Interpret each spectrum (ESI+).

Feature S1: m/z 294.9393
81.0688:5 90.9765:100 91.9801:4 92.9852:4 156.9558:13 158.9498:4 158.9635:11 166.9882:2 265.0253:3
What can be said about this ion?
Reads as salt cluster ion (C4O4F6Na3+). (p = 0.97). Elutes at 21.3 min.

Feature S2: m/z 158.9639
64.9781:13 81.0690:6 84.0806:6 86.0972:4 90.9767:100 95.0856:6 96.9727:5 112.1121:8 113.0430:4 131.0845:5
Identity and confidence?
Likely inorganic or metal-containing ion. A better scan would help confirm this. (p = 0.78). Elutes at 21.3 min.

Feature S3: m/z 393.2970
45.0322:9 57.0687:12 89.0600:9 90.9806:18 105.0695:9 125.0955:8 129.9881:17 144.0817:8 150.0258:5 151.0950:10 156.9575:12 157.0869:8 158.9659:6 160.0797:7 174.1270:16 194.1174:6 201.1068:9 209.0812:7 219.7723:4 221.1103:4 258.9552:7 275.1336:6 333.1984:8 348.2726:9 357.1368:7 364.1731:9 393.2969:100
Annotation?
Tentative composition C22H42NaO4+. A better scan would help confirm this. Elutes at 21.3 min.

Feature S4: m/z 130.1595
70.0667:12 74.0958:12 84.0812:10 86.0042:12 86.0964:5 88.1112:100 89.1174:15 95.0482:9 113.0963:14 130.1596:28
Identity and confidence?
Composition C8H20N+; not identified further. Class: Organonitrogen compounds. A better scan would help confirm this. (p = 0.97). Elutes at 21.3 min.
Peak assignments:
  74.0958: C4H12N+ (C4H8 lost)
  86.0964: C5H12N+ (C3H8 lost)
  88.1112: C5H14N+ (C3H6 lost)
  130.1596: C8H20N+ (precursor)

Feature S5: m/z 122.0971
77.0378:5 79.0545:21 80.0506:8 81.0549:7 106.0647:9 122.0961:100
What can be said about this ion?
Ion C8H12N+, likely [M+H]+ of C8H11N; structure open. Class: Benzene and substituted derivatives. (p = 0.88). Elutes at 21.3 min.
Ranked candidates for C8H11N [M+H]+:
  0.14 2,5-Xylidine, Cc1ccc(C)c(N)c1
  0.11 2,3-Xylidine, Cc1cccc(N)c1C
  0.06 2,4-Dimethylaniline, Cc1ccc(N)c(C)c1
  0.05 2,6-Xylidine, Cc1cccc(C)c1N
  0.04 N,N-Dimethylaniline, CN(C)c1ccccc1
  0.60 none of these
Peak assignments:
  77.0378: C6H5+ (C2H7N lost)
  79.0545: C6H7+ (C2H5N lost)
  106.0647: C7H8N+ (CH4 lost)
  122.0961: C8H12N+ (precursor)

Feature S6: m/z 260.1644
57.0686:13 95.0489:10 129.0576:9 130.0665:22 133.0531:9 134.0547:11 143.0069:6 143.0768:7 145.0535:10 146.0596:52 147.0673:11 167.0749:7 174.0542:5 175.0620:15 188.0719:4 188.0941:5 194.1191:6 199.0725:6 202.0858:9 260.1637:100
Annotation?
Tentatively 2-heptyl-3-hydroxy-4(1H)-Quinolone, CCCCCCCc1nc2ccccc2c(O)c1O or a related isomer (C16H21NO2, [M+H]+). (p = 0.53). Elutes at 21.3 min.
Ranked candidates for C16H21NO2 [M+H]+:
  0.39 2-heptyl-3-hydroxy-4(1H)-Quinolone, CCCCCCCc1nc2ccccc2c(O)c1O
  0.61 none of these
Peak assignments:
  95.0489: C6H7O+
  129.0576: C9H7N+•
  133.0531: C8H7NO+•
  146.0596: C9H8NO+
  147.0673: C9H9NO+•
  174.0542: C10H8NO2+ (C6H14 lost)
  175.0620: C10H9NO2+•
  202.0858: C12H12NO2+ (C4H10 lost)
  260.1637: C16H22NO2+ (precursor)

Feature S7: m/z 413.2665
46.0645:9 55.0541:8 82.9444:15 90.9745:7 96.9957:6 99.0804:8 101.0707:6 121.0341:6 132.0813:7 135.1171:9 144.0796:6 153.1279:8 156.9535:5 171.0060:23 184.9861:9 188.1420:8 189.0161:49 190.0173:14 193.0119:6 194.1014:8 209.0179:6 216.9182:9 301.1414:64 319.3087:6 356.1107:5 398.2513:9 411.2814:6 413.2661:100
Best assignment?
Tentatively Dioctyl Phthalate, CCCCCCCCOC(=O)c1ccccc1C(=O)OCCCCCCCC or a related isomer (C24H38O4, [M+Na]+). Class: Benzene and substituted derivatives. (p = 0.55). Elutes at 21.3 min.
Ranked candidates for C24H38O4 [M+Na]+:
  0.34 Dioctyl Phthalate, CCCCCCCCOC(=O)c1ccccc1C(=O)OCCCCCCCC
  0.26 Diisooctyl phthalate, CC(C)CCCCCOC(=O)c1ccccc1C(=O)OCCCCCC(C)C
  0.06 CCCCCCC(C)OC(=O)c1ccccc1C(=O)OC(C)CCCCCC
  0.34 none of these
Peak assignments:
  55.0541: C4H7+
  99.0804: C6H11O+
  135.1171: C10H15+
  153.1279: C10H17O+
  189.0161: C8H6NaO4+
  301.1414: C16H22NaO4+
  413.2661: C24H38NaO4+ (precursor)

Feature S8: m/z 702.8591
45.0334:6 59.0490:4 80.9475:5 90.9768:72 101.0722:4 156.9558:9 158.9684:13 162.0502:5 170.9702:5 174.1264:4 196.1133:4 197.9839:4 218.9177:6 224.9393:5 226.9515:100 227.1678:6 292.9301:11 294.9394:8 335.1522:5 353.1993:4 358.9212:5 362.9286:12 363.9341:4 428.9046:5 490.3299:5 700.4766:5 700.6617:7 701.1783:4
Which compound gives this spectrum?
Reads as salt cluster ion (C7H14O21P2Na9+). A better scan would help confirm this. (p = 0.75). Elutes at 21.4 min.

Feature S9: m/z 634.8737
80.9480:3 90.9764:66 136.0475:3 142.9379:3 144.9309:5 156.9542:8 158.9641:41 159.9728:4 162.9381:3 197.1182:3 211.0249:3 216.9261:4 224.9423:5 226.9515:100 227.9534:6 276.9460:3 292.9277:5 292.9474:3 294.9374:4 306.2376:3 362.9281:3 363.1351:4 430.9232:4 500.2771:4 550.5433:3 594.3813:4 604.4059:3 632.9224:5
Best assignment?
Likely inorganic or metal-containing ion. (p = 0.80). Elutes at 21.4 min.

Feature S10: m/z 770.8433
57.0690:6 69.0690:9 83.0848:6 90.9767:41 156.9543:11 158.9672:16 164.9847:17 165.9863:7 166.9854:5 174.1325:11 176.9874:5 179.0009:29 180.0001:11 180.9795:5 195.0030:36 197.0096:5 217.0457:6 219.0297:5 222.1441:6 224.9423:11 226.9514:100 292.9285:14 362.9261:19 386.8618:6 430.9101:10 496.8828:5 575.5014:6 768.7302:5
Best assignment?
Reads as salt cluster ion (C8H15O23P2Na10+). (p = 0.56). Elutes at 21.4 min.

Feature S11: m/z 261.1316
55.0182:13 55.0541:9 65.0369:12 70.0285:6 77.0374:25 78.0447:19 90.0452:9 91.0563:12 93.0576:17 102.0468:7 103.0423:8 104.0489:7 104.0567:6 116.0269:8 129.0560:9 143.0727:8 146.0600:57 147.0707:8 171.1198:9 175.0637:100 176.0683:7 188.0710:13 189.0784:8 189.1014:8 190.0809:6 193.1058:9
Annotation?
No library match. No formula scored well. Low-mass fragments fit 104.0489 C7H6N+, 70.0285 C3H4NO+, 55.0541 C4H7+, 55.0182 C3H3O+. Elutes at 21.5 min.

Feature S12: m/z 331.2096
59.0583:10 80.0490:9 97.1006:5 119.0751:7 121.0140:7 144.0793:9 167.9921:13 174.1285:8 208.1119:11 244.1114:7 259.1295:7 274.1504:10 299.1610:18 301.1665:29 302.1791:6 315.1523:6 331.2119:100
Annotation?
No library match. No formula scored well. Low-mass fragments fit 174.1285 C12H16N+, 97.1006 C7H13+, 80.0490 C5H6N+. Elutes at 21.6 min.

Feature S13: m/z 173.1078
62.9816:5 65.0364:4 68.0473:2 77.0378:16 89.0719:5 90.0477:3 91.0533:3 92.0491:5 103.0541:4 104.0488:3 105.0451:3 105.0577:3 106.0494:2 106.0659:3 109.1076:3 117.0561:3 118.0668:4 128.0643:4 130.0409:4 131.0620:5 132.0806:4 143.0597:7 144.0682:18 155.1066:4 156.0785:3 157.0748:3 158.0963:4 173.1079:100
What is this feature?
Tentative composition C11H13N2+. (p = 0.89). Elutes at 21.6 min.
Peak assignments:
  77.0378: C6H5+ (C5H8N2 lost)
  91.0533: C7H7+ (C4H6N2 lost)
  92.0491: C6H6N+ (C5H7N lost)
  103.0541: C8H7+ (C3H6N2 lost)
  104.0488: C7H6N+ (C4H7N lost)
  105.0451: C6H5N2+ (C5H8 lost)
  105.0577: C7H7N+•
  106.0659: C7H8N+ (C4H5N lost)
  132.0806: C9H10N+ (C2H3N lost)
  143.0597: C9H7N2+ (C2H6 lost)
  144.0682: C9H8N2+•
  173.1079: C11H13N2+ (precursor)

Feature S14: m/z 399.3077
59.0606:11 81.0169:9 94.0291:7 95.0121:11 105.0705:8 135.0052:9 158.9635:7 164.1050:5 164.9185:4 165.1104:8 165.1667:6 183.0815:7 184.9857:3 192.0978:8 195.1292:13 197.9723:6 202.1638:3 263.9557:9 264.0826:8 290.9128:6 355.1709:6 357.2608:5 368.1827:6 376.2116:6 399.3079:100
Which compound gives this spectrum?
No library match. No formula scored well. Neutral losses: C3H6 to 357.2608. Low-mass fragments fit 105.0705 C8H9+, 95.0121 C5H3O2+, 94.0291 C5H4NO+, 59.0606 C2H7N2+. Elutes at 21.6 min.

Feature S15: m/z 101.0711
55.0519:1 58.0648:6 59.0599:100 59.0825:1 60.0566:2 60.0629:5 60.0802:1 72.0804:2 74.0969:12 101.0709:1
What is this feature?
Ion C4H9N2O+, likely [M+H]+ of C4H8N2O; structure open. Class: Carboxylic acids and derivatives. (p = 0.90). Elutes at 21.6 min.
Ranked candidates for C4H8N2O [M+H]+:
  0.20 CC(=O)N(C)C=N (in silico)
  0.80 none of these
Peak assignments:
  58.0648: C3H8N+ (HNCO lost)
  59.0599: C2H7N2+ (C2H2O lost)
  101.0709: C4H9N2O+ (precursor)

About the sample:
Sample origin: Pseudomonas aeruginosa
Mass spectrometer: timsTOF Pro
Study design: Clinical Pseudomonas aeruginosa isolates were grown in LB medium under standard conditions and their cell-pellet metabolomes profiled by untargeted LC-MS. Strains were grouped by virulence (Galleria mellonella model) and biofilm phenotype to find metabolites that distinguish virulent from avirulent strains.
Preparation in this study: Cell pellets extracted in methanol with internal standards, dried, resuspended in 50% acetonitrile with 0.1% formic acid; reversed-phase C18 UHPLC on a Bruker timsTOF Pro, ESI positive.
Time: grown to OD600 about 2
Material: bacterial cell pellet
Medium: LB medium
Method: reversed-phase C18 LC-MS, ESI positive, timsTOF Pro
Strain: isolate F1959
Extract: methanol
Data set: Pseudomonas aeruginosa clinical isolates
